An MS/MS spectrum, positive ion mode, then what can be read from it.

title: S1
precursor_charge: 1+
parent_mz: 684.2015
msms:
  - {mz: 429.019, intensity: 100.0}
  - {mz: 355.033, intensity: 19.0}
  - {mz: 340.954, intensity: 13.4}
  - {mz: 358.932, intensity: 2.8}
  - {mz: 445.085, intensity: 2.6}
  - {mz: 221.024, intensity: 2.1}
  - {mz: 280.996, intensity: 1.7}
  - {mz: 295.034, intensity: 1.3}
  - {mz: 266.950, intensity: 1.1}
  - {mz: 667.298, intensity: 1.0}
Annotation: Reads as siloxane background ion. This scan alone may not settle the call. Confidence 0.93. Retention time: 21.6 min.

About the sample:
Sample origin: Homo sapiens
Mass spectrometer: LTQ Orbitrap Velos
This injection: time: 24 h post infection; material: cultured cells (lipid extract); strain: Huh7 cell line; method: positive ion mode lipidomics, LC-MS/MS; treatment: Zika virus infection
Dataset: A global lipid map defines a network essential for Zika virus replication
Keywords: lipidomics, Zika virus
